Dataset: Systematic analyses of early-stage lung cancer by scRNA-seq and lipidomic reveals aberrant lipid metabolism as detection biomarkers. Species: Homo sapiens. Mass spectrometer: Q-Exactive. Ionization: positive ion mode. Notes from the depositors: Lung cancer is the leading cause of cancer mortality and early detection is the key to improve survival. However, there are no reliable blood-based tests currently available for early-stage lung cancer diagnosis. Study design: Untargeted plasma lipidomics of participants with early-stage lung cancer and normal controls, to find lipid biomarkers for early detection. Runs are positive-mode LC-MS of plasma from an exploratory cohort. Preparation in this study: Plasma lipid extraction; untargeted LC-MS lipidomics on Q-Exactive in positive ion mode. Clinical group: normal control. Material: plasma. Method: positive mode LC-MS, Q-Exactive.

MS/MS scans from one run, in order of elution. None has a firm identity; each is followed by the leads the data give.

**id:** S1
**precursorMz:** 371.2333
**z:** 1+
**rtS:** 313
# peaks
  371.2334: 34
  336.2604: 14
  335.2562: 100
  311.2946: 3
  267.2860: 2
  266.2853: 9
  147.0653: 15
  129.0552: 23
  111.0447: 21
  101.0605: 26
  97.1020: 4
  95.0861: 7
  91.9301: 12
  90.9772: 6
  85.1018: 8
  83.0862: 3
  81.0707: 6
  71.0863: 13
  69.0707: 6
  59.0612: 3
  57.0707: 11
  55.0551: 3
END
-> Fragment formulas: 335.2562 C19H36NaO3+, 101.0605 C5H9O2+, 71.0863 C5H11+. Ion C19H37ClNaO3+, likely [M+Na]+ of C19H37ClO3; structure open. Confidence 0.90.
Chance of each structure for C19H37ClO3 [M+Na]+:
- 0.11 methyl 9-chloro-10-hydroxyoctadecanoate, CCCCCCCCC(O)C(Cl)CCCCCCCC(=O)OC
- 0.09 methyl 10-chloro-9-hydroxyoctadecanoate, CCCCCCCCC(Cl)C(O)CCCCCCCC(=O)OC
- 0.08 (3-chloro-2-hydroxypropyl) hexadecanoate, CCCCCCCCCCCCCCCC(=O)OCC(O)CCl
- 0.06 methyl 11-chloro-12-hydroxyoctadecanoate, CCCCCCC(O)C(Cl)CCCCCCCCCC(=O)OC
- 0.05 methyl 12-chloro-11-hydroxyoctadecanoate, CCCCCCC(Cl)C(O)CCCCCCCCCC(=O)OC
- 0.61 none of these

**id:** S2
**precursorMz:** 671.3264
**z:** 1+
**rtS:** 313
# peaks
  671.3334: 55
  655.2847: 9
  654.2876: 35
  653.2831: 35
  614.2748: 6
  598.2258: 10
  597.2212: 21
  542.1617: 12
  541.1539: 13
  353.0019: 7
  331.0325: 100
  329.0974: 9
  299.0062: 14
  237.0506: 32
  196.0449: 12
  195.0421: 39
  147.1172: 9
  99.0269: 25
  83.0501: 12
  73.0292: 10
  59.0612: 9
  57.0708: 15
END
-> Small ions: 73.0292 C3H5O2+, 59.0612 C2H7N2+, 57.0708 C4H9+. No formula scored well. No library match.

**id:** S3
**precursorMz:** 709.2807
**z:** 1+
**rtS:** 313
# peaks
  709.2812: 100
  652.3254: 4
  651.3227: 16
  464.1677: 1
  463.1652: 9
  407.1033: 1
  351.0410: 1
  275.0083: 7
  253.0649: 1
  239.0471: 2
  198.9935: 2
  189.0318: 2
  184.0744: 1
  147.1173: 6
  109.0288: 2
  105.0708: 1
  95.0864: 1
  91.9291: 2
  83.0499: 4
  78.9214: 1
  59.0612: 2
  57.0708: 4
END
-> Small ions: 59.0612 C2H7N2+, 57.0708 C4H9+. No formula scored well. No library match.

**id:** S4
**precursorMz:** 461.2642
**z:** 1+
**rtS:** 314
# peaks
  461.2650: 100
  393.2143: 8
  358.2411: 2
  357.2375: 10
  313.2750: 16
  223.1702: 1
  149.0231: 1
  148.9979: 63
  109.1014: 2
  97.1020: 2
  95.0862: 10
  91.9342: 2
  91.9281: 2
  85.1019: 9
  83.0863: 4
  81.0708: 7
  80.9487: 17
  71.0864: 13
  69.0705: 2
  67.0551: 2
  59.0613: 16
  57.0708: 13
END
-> [M+Na]+ of C21H43O7P; a weak lead is CCCCCCCCCCCCCCCC(=O)OCC(O)COP(=O)(OC)OC or something close to it. Confidence 0.51.
Chance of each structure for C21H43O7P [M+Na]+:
- 0.41 CCCCCCCCCCCCCCCC(=O)OCC(O)COP(=O)(OC)OC
- 0.17 CCCCCCCCCCCCCCCC(=O)OCC(O)COP(=O)(O)OCC
- 0.42 none of these

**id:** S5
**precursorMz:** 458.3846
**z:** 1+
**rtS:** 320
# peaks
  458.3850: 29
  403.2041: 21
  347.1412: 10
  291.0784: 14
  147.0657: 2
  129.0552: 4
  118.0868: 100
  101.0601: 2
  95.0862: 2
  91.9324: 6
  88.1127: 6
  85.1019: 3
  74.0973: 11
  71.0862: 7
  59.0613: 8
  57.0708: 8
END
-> Tentative composition C26H52NO5+. The call may need more than this one scan. Confidence 0.60.

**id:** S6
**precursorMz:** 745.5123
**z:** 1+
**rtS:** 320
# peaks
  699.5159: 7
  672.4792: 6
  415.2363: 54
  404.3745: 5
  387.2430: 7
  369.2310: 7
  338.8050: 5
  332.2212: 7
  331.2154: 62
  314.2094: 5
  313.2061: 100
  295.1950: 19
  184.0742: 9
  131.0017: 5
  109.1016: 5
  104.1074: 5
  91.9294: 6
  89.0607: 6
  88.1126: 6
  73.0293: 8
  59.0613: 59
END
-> Small ions: 89.0607 C4H9O2+, 88.1126 C5H14N+, 73.0293 C3H5O2+, 59.0613 C2H7N2+. No formula scored well. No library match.

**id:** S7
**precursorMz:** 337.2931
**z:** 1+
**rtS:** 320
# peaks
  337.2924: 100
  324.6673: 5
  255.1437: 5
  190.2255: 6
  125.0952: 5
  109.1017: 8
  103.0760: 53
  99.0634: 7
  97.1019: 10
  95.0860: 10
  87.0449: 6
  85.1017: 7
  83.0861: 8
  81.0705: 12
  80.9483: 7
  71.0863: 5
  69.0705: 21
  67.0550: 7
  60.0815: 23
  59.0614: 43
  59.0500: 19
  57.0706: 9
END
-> Small ions: 81.0705 C6H9+, 69.0705 C5H9+, 60.0815 C3H10N+, 59.0614 C2H7N2+, 59.0500 C3H7O+. No formula scored well. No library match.

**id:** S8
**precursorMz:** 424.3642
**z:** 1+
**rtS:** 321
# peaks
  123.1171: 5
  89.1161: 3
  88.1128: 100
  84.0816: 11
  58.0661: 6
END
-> Small ions: 88.1128 C5H14N+, 84.0816 C5H10N+, 58.0661 C3H8N+. Candidate ion formulas, none certain: C26H50NOS+ (77% of fragment height). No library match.

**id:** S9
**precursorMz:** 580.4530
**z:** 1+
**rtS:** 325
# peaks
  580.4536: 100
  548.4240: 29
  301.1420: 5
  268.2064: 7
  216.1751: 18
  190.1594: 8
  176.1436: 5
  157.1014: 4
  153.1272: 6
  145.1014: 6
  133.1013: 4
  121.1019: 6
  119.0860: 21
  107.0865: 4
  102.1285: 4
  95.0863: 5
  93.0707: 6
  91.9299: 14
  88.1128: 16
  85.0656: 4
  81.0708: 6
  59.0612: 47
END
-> Small ions: 119.0860 C9H11+, 93.0707 C7H9+, 88.1128 C5H14N+, 81.0708 C6H9+, 59.0612 C2H7N2+. No formula scored well. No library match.

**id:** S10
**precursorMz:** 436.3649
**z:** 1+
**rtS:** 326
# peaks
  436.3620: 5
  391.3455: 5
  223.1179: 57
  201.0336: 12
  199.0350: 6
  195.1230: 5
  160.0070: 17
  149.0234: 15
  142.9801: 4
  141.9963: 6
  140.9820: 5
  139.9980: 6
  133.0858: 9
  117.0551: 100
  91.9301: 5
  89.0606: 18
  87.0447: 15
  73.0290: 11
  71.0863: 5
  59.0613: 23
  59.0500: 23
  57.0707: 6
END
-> Candidate ion formulas, none certain: C23H50NO6+ (78% of fragment height). Assuming C23H50NO6+: fragment formulas: 223.1179 C9H19O6+, 117.0551 C5H9O3+, 59.0500 C3H7O+. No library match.

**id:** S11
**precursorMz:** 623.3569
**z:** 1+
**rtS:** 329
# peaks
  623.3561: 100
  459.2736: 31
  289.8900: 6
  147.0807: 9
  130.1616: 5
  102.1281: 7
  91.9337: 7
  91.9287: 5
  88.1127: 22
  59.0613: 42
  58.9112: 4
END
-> Small ions: 102.1281 C6H16N+, 88.1127 C5H14N+, 59.0613 C2H7N2+. No formula scored well. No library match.

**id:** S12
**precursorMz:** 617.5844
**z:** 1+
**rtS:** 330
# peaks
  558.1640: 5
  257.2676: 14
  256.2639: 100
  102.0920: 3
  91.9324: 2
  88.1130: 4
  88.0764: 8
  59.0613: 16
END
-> Small ions: 88.0764 C4H10NO+, 59.0613 C2H7N2+. Candidate ion formulas, none certain: C36H77N2O5+ (75% of fragment height). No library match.

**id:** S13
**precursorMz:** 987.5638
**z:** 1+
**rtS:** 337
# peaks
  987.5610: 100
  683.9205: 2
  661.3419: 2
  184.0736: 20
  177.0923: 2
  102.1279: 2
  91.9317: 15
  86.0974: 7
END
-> Small ions: 102.1279 C6H16N+, 86.0974 C5H12N+. No formula scored well. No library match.

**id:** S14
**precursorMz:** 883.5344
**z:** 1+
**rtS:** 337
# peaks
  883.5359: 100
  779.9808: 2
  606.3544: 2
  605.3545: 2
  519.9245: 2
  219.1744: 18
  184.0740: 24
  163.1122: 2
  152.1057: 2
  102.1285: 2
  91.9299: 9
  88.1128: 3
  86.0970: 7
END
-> Small ions: 102.1285 C6H16N+, 88.1128 C5H14N+, 86.0970 C5H12N+. No formula scored well. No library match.

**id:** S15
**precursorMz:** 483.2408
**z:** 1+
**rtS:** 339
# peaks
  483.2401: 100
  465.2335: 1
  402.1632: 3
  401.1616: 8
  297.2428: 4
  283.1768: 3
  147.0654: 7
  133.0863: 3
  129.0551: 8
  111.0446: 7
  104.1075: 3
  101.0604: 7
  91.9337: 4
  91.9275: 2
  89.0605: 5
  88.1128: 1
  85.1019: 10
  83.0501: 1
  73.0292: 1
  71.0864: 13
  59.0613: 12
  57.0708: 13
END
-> Small ions: 89.0605 C4H9O2+, 85.1019 C6H13+, 71.0864 C5H11+, 59.0613 C2H7N2+, 57.0708 C4H9+. No formula scored well. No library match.

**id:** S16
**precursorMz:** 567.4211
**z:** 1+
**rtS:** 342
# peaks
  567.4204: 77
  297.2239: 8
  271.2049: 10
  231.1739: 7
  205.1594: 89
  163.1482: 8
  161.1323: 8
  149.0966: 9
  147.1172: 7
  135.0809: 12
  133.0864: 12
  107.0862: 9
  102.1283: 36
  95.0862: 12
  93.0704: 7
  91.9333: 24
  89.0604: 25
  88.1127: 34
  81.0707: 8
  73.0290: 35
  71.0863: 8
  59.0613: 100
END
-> Tentative composition C40H55O2+. A better scan would help confirm this.

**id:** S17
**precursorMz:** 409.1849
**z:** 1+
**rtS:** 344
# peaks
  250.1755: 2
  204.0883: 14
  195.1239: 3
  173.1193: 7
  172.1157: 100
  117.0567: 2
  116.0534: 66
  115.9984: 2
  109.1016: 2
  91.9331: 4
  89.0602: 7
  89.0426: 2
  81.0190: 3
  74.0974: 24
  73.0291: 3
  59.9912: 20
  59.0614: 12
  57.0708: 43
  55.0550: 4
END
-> Small ions: 89.0602 C4H9O2+, 74.0974 C4H12N+, 59.0614 C2H7N2+, 57.0708 C4H9+. No formula scored well. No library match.

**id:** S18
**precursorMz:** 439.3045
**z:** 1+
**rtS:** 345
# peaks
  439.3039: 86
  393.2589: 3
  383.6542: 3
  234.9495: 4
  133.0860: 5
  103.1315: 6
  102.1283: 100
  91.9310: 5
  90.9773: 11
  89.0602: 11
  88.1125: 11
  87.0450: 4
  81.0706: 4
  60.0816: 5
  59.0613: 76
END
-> Tentative composition C23H44NaO6+. This ion alone may not settle the call. Some main peaks are unassigned, so the spectrum may be mixed.

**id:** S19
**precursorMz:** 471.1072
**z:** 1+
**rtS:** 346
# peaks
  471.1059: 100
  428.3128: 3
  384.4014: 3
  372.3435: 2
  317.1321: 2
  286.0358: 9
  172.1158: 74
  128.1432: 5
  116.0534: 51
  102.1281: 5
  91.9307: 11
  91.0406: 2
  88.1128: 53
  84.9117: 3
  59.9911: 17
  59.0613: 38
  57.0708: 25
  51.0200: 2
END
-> Small ions: 128.1432 C8H18N+, 102.1281 C6H16N+, 88.1128 C5H14N+, 59.0613 C2H7N2+, 57.0708 C4H9+. Candidate ion formulas, none certain: C19H23N2O10S+ (81% of fragment height). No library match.

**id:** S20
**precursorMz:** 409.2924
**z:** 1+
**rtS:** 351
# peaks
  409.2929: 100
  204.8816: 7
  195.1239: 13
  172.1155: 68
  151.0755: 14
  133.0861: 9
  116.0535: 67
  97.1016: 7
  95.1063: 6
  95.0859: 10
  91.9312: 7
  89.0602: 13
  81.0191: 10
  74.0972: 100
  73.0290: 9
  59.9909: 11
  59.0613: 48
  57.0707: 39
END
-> Small ions: 95.0859 C7H11+, 89.0602 C4H9O2+, 74.0972 C4H12N+, 59.0613 C2H7N2+, 57.0707 C4H9+. No formula scored well. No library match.

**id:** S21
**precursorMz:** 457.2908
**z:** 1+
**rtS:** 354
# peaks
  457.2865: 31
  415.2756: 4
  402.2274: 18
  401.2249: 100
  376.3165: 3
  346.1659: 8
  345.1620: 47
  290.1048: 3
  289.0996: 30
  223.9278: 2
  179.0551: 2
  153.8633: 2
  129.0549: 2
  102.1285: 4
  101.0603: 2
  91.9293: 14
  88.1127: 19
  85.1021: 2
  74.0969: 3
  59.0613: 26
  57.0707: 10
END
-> Small ions: 88.1127 C5H14N+, 59.0613 C2H7N2+, 57.0707 C4H9+. No formula scored well. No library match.

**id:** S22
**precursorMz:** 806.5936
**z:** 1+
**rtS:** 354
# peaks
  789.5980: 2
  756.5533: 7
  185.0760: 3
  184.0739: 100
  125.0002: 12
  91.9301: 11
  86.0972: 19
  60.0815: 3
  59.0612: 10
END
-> Assigned ions: 756.5533 C42H79NO8P+, 184.0739 C5H15NO4P+, 125.0002 C2H6O4P+, 86.0972 C5H12N+. A weak lead: PC 35:1;O2, C43H84NO10P, [M+H]+. Confidence 0.57.
